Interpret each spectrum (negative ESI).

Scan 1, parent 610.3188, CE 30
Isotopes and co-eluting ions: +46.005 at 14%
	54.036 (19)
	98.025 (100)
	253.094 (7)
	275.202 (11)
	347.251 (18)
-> Small ions: 98.025 C4H4NO2-, 54.036 C3H4N-. No formula scored well. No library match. RT 86 s.

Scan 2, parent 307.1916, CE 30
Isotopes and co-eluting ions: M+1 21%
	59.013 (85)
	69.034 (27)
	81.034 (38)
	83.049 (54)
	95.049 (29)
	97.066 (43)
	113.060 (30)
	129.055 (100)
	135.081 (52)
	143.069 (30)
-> A weak lead: FA 18:4;O2, C18H28O4, [M-H]-. Confidence 0.74. RT 87 s.
Fragment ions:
  59.013 C2H3O2-
  69.034 C4H5O-
  81.034 C5H5O-
  83.049 C5H7O-
  95.049 C6H7O-
  97.066 C6H9O-
  113.060 C6H9O2- loss of C12H18O2
  129.055 C6H9O3- loss of C12H18O
  135.081 C9H11O- loss of C9H16O3

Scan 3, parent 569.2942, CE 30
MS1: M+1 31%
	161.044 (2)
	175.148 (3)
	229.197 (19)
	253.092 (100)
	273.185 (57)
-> A weak lead: MGMG 18:5, C27H42O9, [M+CH3COO]-. Confidence 0.57. RT 87 s.
Fragment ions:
  229.197 C17H25-
  253.092 C9H17O8-
  273.185 C18H25O2-

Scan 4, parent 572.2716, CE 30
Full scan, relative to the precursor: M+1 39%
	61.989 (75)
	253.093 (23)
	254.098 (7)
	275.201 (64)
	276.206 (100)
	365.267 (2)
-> No formula scored well. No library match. RT 88 s.

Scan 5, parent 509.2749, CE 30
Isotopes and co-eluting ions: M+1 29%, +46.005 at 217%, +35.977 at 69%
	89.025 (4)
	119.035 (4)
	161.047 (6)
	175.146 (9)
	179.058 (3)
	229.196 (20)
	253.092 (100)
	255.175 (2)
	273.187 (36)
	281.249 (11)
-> Likely the lipid MGMG 18:5 (C27H42O9, [M-H]-). Confidence 0.80. RT 88 s.
Fragment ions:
  229.196 C17H25-
  253.092 C9H17O8-
  273.187 C18H25O2-
  281.249 C18H33O2-

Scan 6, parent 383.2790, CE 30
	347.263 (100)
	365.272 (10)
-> The ion is C22H39O5-. A better scan would help confirm this. The spectrum may be mixed. RT 89 s.

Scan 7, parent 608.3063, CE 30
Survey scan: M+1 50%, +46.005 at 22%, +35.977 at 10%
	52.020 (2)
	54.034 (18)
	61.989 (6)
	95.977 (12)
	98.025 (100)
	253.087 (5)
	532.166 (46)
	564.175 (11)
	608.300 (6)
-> Small ions: 98.025 C4H4NO2-, 54.034 C3H4N-. No formula scored well. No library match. RT 90 s.

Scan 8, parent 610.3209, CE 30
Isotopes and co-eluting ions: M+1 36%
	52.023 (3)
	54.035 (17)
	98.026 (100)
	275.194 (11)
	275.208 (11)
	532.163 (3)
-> Small ions: 98.026 C4H4NO2-, 54.035 C3H4N-. No formula scored well. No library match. RT 90 s.

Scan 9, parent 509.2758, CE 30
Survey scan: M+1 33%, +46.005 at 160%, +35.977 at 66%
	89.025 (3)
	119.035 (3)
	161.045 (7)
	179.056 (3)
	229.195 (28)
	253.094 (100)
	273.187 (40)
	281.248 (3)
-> Likely the lipid MGMG 18:5 (C27H42O9, [M-H]-). Confidence 0.80. RT 90 s.
Fragment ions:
  161.045 C6H9O5-
  229.195 C17H25-
  253.094 C9H17O8-
  273.187 C18H25O2-

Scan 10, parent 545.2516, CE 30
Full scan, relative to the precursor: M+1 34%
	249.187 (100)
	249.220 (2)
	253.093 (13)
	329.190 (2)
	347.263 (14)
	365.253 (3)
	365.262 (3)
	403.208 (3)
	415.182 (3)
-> Likely the lipid MGMG 18:5 (C27H42O9, [M+Cl]-). Another ion of the same compound would help confirm this. Confidence 0.74. RT 90 s.
Fragment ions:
  249.187 C16H25O2-
  253.093 C9H17O8-

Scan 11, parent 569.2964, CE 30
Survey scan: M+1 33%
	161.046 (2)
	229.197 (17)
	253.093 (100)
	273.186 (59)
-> A weak lead: MGMG 18:5, C27H42O9, [M+CH3COO]-. Confidence 0.57. RT 91 s.
Fragment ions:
  229.197 C17H25-
  253.093 C9H17O8-
  273.186 C18H25O2-

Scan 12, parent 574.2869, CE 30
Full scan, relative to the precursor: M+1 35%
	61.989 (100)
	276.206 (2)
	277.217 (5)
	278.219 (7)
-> No formula scored well. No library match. RT 91 s.

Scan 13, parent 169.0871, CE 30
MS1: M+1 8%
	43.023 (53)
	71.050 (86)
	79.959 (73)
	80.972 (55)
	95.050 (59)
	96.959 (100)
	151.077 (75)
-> Tentative composition C9H13O3-. Much of the strong signal is not assigned to this ion. RT 92 s.

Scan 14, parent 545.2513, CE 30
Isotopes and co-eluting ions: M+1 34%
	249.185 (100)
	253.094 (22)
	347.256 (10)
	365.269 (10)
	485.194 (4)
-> Likely the lipid MGMG 18:5 (C27H42O9, [M+Cl]-). Another ion of the same compound would help confirm this. Confidence 0.74. RT 92 s.
Fragment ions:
  249.185 C16H25O2-
  253.094 C9H17O8-
  365.269 C22H37O4- loss of C5H5ClO5

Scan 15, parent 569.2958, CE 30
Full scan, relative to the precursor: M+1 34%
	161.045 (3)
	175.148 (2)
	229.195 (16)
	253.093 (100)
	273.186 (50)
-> A weak lead: MGMG 18:5, C27H42O9, [M+CH3COO]-. Confidence 0.57. RT 92 s.
Fragment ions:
  229.195 C17H25-
  253.093 C9H17O8-
  273.186 C18H25O2-

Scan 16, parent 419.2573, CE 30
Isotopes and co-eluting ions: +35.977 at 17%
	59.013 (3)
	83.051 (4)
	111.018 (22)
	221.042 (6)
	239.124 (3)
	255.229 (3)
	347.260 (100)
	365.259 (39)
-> Ion C22H40ClO5-, likely [M+Cl]- of C22H40O5; structure open. Likely class: Fatty Acyls. Another ion of the same compound would help confirm this. Confidence 0.86. RT 92 s.
Fragment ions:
  347.260 C22H35O3- loss of H5ClO2

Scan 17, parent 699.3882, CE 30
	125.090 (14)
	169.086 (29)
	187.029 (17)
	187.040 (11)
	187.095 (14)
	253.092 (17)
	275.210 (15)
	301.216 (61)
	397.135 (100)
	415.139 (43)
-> No formula scored well. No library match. RT 93 s.

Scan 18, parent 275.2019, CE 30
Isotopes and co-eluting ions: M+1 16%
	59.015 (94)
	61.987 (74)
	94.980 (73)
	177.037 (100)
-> Tentative composition C18H27O2-. A better scan would help confirm this. Much of the strong signal is not assigned to this ion. RT 93 s.

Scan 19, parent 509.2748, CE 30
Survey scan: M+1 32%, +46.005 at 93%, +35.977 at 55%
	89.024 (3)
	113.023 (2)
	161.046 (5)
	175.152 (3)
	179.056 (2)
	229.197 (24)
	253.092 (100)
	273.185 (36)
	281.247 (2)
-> Likely the lipid MGMG 18:5 (C27H42O9, [M-H]-). Confidence 0.80. RT 93 s.
Fragment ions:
  161.046 C6H9O5-
  229.197 C17H25-
  253.092 C9H17O8-
  273.185 C18H25O2-

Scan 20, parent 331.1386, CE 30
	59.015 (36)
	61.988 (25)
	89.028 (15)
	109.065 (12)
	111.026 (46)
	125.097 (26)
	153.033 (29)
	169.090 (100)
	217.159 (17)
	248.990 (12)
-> Tentative composition C15H23O8-. Much of the strong signal is not assigned to this ion. The spectrum may be mixed. RT 94 s.

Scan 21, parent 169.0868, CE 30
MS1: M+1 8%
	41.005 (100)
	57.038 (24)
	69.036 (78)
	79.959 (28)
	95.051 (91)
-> The ion is C9H13O3-. Much of the strong signal is not assigned to this ion. RT 94 s.

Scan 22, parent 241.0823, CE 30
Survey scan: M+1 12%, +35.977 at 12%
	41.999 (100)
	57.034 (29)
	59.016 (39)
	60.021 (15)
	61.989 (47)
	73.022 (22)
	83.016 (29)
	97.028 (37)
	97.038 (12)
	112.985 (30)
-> The ion is C10H13N2O5-. A better scan would help confirm this. Confidence 0.96. RT 94 s.
Fragment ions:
  41.999 CNO- loss of C9H13NO4
  57.034 C3H5O- loss of C7H8N2O4

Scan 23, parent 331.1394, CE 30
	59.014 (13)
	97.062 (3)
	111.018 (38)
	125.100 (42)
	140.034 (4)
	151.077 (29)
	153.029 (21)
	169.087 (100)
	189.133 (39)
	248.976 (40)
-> Tentative composition C15H23O8-. The spectrum may be mixed. RT 94 s.

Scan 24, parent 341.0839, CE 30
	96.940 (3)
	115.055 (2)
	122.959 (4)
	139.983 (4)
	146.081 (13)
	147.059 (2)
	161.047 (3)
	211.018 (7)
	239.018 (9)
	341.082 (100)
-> Small ions: 146.081 C6H12NO3-, 115.055 C9H7-. Candidate ion formulas, none certain: C11H21N2O6S2- (score 0.16, explains 65%). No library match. RT 95 s.

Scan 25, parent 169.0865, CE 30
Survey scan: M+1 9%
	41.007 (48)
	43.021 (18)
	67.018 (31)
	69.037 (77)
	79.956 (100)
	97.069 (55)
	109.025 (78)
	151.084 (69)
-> Tentative composition C9H13O3-. Much of the strong signal is not assigned to this ion. RT 96 s.

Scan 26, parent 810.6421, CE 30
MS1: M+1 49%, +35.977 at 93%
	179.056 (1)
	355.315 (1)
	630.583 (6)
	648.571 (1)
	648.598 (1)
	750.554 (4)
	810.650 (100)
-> Likely the lipid HexCer 41:2;O3 (C47H89NO9, [M-H]-). Confidence 0.78. RT 97 s.
Fragment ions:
  179.056 C6H11O6-
  630.583 C41H76NO3- loss of C6H12O6
  648.571 C44H74NO2- loss of C3H14O7
  648.598 C41H78NO4- loss of C6H10O5
  810.650 C47H88NO9- (precursor)

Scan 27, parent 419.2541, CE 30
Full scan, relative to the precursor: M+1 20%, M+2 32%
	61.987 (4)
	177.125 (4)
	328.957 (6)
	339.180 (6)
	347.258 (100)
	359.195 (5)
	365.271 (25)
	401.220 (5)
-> Ion C22H40ClO5-, likely [M+Cl]- of C22H40O5; structure open. Likely class: Fatty Acyls. Another ion of the same compound would help confirm this. Confidence 0.84. RT 97 s.
Fragment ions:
  347.258 C22H35O3- loss of H5ClO2
  365.271 C22H37O4- loss of H3ClO

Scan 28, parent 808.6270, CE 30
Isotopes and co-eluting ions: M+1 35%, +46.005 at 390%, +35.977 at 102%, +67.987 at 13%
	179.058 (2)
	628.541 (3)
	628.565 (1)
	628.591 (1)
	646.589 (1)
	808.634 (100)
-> Likely the lipid HexCer 41:3;O3 (C47H87NO9, [M-H]-). Confidence 0.82. RT 97 s.
Fragment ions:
  179.058 C9H9NO3-•
  628.565 C41H74NO3- loss of C6H12O6
  628.591 C38H78NO5- loss of C9H8O4
  808.634 C47H86NO9- (precursor)

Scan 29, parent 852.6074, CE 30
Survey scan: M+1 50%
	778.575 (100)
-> Likely the lipid PC O-38:5 (C46H84NO7P, [M+CH3COO]-). Confidence 0.78. RT 97 s.
Fragment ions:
  778.575 C45H81NO7P- loss of C3H6O2

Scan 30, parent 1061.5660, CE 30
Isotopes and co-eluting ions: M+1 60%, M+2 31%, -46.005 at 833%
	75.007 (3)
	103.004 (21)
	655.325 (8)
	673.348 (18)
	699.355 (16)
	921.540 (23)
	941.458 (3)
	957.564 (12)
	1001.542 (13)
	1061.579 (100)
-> Neutral losses: C2H4O2 to 1001.542. Small ions: 103.004 C3H3O4-. No formula scored well. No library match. RT 97 s.

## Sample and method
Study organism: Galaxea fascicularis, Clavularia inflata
Mass spectrometer: ABI Sciex 6600 TripleTOF
Preparation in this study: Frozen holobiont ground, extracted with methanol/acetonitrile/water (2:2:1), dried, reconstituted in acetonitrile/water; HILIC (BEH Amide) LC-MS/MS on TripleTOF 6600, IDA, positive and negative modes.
Time: 72 h
Method: HILIC, negative mode
Treatment: heat stress (33 °C)
Material: whole coral holobiont
Sample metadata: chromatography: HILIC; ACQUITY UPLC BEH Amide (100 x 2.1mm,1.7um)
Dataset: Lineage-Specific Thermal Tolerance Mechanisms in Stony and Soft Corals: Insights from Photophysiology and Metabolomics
